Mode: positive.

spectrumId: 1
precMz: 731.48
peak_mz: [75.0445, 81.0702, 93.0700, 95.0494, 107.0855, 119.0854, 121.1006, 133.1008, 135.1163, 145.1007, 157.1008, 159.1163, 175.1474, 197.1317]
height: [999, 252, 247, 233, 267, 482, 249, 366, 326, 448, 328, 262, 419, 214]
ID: Small ions: 133.1008 C10H13+, 119.0854 C9H11+, 107.0855 C8H11+, 95.0494 C6H7O+, 93.0700 C7H9+, 81.0702 C6H9+, 75.0445 C3H7O2+. RT = 17.9 min

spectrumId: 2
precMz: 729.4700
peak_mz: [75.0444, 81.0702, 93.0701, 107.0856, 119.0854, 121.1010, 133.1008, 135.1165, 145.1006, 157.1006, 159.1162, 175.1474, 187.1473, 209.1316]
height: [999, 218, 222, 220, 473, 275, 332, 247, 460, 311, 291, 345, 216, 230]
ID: Small ions: 135.1165 C10H15+, 133.1008 C10H13+, 121.1010 C9H13+, 119.0854 C9H11+, 107.0856 C8H11+, 93.0701 C7H9+, 81.0702 C6H9+, 75.0444 C3H7O2+. RT = 17.9 min

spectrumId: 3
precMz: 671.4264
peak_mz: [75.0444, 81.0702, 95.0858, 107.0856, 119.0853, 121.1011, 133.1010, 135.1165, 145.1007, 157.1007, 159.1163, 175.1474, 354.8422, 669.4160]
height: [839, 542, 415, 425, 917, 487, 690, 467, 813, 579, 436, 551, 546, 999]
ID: Small ions: 135.1165 C10H15+, 133.1010 C10H13+, 121.1011 C9H13+, 119.0853 C9H11+, 107.0856 C8H11+, 95.0858 C7H11+, 81.0702 C6H9+, 75.0444 C3H7O2+. RT = 17.9 min

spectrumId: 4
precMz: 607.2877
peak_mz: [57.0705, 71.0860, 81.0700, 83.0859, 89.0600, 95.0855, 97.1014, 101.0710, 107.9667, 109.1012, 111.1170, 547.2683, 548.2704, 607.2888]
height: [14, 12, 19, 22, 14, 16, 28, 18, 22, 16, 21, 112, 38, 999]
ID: Small ions: 111.1170 C8H15+, 109.1012 C8H13+, 101.0710 C4H9N2O+, 97.1014 C7H13+, 95.0855 C7H11+, 89.0600 C4H9O2+, 83.0859 C6H11+, 81.0700 C6H9+, 71.0860 C5H11+, 57.0705 C4H9+. RT = 18.0 min

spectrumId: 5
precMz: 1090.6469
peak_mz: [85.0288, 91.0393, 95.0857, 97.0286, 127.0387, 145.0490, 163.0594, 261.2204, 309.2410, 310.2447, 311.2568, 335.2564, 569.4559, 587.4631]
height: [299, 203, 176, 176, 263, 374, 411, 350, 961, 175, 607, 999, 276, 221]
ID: Small ions: 97.0286 C5H5O2+, 95.0857 C7H11+, 91.0393 C3H7O3+, 85.0288 C4H5O2+. RT = 18.0 min

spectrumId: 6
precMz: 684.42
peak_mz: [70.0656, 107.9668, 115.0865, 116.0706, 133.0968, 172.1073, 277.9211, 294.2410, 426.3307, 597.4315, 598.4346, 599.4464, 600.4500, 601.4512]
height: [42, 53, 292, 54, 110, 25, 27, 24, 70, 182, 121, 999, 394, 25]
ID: Small ions: 133.0968 C5H13N2O2+, 116.0706 C5H10NO2+, 115.0865 C5H11N2O+. RT = 18.0 min

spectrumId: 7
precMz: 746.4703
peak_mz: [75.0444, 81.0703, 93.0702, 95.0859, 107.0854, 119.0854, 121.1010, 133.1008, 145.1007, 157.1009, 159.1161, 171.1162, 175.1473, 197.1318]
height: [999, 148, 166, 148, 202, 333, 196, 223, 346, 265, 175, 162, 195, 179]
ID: Small ions: 157.1009 C12H13+, 133.1008 C10H13+, 121.1010 C9H13+, 119.0854 C9H11+, 107.0854 C8H11+, 95.0859 C7H11+, 93.0702 C7H9+, 81.0703 C6H9+, 75.0444 C3H7O2+. RT = 18.0 min

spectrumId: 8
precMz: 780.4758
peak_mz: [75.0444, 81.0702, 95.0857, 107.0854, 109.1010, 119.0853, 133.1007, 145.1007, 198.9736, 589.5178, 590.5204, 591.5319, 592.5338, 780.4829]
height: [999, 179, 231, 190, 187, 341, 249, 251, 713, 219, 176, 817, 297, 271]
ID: Small ions: 119.0853 C9H11+, 109.1010 C8H13+, 107.0854 C8H11+, 95.0857 C7H11+, 81.0702 C6H9+, 75.0444 C3H7O2+. RT = 18.0 min

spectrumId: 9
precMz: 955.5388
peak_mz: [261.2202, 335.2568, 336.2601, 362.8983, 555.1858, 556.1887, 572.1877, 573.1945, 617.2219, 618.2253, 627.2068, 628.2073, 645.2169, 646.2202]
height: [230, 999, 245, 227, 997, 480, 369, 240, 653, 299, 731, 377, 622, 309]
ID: Not annotated. RT = 18.1 min

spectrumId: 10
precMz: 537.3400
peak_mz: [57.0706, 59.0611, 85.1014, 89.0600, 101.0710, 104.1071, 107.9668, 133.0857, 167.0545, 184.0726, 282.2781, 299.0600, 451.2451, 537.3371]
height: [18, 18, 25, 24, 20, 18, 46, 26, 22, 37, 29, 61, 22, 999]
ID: Small ions: 104.1071 C5H14NO+, 101.0710 C4H9N2O+, 89.0600 C4H9O2+, 85.1014 C6H13+, 59.0611 C2H7N2+, 57.0706 C4H9+. RT = 18.1 min

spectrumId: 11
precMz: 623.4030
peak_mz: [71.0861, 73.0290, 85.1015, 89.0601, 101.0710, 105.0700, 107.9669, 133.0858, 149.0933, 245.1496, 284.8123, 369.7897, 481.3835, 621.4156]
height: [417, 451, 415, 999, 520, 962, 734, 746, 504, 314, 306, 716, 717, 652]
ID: Small ions: 105.0700 C8H9+, 101.0710 C4H9N2O+, 89.0601 C4H9O2+, 85.1015 C6H13+, 73.0290 C3H5O2+, 71.0861 C5H11+. RT = 18.1 min

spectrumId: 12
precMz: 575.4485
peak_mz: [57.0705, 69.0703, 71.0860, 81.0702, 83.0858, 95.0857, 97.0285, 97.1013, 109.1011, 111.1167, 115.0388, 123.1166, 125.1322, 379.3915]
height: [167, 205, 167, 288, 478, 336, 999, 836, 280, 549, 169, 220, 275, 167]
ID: Small ions: 125.1322 C9H17+, 123.1166 C9H15+, 115.0388 C5H7O3+, 111.1167 C8H15+, 109.1011 C8H13+, 97.1013 C7H13+, 97.0285 C5H5O2+, 95.0857 C7H11+, 83.0858 C6H11+, 81.0702 C6H9+, 71.0860 C5H11+, 69.0703 C5H9+, 57.0705 C4H9+. RT = 18.1 min

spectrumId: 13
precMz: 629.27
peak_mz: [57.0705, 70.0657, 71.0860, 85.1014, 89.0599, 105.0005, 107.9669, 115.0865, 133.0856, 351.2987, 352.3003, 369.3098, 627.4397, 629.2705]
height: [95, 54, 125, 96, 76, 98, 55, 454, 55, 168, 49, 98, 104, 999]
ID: Small ions: 115.0865 C5H11N2O+, 89.0599 C4H9O2+, 85.1014 C6H13+, 71.0860 C5H11+, 70.0657 C4H8N+, 57.0705 C4H9+. RT = 18.2 min

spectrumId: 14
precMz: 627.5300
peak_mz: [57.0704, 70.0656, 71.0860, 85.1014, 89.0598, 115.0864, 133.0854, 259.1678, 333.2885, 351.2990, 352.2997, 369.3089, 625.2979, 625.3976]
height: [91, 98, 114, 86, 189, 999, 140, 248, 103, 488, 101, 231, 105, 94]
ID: Small ions: 115.0864 C5H11N2O+, 89.0598 C4H9O2+, 85.1014 C6H13+, 71.0860 C5H11+, 70.0656 C4H8N+, 57.0704 C4H9+. RT = 18.3 min

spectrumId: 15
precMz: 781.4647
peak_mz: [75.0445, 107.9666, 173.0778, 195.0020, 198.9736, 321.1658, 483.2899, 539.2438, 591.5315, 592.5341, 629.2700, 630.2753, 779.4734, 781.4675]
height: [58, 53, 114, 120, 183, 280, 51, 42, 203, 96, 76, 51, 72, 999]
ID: Small ions: 75.0445 C3H7O2+. RT = 18.3 min

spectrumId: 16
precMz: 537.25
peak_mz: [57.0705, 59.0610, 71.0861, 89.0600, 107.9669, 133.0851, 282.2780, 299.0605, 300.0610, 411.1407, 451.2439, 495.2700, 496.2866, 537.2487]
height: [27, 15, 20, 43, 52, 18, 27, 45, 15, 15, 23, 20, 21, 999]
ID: Small ions: 89.0600 C4H9O2+, 71.0861 C5H11+, 59.0610 C2H7N2+, 57.0705 C4H9+. RT = 18.4 min

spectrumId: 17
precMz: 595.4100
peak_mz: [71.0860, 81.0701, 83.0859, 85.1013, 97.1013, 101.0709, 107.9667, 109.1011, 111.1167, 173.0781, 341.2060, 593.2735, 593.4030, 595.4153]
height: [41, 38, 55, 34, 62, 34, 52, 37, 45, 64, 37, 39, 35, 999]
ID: Small ions: 111.1167 C8H15+, 109.1011 C8H13+, 101.0709 C4H9N2O+, 97.1013 C7H13+, 85.1013 C6H13+, 83.0859 C6H11+, 81.0701 C6H9+, 71.0860 C5H11+. RT = 18.4 min

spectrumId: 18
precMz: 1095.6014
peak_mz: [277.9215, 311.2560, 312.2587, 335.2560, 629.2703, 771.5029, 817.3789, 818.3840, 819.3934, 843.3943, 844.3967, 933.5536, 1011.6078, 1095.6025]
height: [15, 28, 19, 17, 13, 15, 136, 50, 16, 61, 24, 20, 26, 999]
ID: Not annotated. RT = 18.4 min

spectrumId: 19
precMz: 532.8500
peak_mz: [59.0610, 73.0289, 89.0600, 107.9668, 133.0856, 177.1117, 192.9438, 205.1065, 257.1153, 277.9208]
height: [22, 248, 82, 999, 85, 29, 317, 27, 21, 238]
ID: Likely inorganic or metal-containing ion. (p = 0.80). RT = 18.4 min

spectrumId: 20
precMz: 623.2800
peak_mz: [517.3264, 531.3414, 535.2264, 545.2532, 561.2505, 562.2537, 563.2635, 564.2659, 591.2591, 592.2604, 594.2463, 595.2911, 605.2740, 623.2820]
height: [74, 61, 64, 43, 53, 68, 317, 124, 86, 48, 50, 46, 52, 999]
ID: Not annotated. RT = 18.5 min

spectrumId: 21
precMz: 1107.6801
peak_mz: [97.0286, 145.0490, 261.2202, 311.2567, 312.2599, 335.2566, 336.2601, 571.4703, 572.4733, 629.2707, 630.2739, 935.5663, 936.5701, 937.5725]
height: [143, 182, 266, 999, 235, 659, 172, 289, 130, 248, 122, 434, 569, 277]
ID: Small ions: 97.0286 C5H5O2+. RT = 18.5 min

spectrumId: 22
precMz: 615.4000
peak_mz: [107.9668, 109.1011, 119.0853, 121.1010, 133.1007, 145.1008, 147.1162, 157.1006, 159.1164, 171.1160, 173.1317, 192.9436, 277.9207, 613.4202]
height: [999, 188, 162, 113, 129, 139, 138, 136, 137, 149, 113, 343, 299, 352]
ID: Small ions: 121.1010 C9H13+, 119.0853 C9H11+, 109.1011 C8H13+. RT = 18.5 min

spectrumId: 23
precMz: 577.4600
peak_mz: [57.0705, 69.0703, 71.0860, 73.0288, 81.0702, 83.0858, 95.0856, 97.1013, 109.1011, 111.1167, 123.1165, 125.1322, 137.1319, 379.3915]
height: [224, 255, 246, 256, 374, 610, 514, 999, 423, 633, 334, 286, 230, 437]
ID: Small ions: 125.1322 C9H17+, 123.1165 C9H15+, 111.1167 C8H15+, 109.1011 C8H13+, 97.1013 C7H13+, 95.0856 C7H11+, 83.0858 C6H11+, 81.0702 C6H9+, 73.0288 C3H5O2+, 71.0860 C5H11+, 69.0703 C5H9+, 57.0705 C4H9+. RT = 18.6 min

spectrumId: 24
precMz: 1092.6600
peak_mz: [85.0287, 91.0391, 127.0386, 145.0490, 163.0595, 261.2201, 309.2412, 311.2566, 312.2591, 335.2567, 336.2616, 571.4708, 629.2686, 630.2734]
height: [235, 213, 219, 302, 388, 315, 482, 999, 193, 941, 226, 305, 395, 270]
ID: Small ions: 91.0391 C3H7O3+, 85.0287 C4H5O2+. RT = 18.6 min

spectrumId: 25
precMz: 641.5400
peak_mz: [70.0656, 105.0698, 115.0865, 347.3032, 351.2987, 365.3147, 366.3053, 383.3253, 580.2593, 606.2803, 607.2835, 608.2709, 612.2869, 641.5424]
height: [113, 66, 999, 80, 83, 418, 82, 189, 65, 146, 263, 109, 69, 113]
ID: Small ions: 115.0865 C5H11N2O+, 105.0698 C8H9+, 70.0656 C4H8N+. RT = 18.6 min

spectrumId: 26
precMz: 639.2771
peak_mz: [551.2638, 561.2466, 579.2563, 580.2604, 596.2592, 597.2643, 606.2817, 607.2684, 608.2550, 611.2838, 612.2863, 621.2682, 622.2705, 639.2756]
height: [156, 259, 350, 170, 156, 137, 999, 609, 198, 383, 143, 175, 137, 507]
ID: No annotation. RT = 18.7 min

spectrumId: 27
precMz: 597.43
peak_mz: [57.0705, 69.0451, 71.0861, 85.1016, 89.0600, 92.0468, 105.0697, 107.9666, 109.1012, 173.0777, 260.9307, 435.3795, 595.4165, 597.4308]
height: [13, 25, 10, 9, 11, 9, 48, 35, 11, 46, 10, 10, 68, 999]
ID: Small ions: 109.1012 C8H13+, 105.0697 C8H9+, 89.0600 C4H9O2+, 85.1016 C6H13+, 71.0861 C5H11+, 69.0451 C3H5N2+, 57.0705 C4H9+. RT = 18.7 min

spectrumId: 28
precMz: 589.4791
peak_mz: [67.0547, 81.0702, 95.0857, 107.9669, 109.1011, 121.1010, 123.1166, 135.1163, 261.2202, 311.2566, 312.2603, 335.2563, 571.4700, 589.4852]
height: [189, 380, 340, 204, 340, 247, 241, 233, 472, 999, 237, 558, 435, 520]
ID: Small ions: 123.1166 C9H15+, 121.1010 C9H13+, 109.1011 C8H13+, 95.0857 C7H11+, 81.0702 C6H9+, 67.0547 C5H7+. RT = 18.7 min

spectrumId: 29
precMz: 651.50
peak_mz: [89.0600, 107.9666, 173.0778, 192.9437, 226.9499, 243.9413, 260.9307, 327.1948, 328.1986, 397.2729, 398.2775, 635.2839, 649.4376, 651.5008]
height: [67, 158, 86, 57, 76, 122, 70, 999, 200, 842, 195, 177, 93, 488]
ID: Small ions: 89.0600 C4H9O2+. RT = 18.8 min

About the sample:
Organism: Nostoc punctiforme
Acquired on: Q Exactive
Preparation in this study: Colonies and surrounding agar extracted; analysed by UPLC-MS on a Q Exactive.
This injection: extract: agar surrounding colonies; genotype: pks2 knockout; strain: ATCC 29133 (PCC 73102)
Project: Nostoc punctiforme ATCC 29133
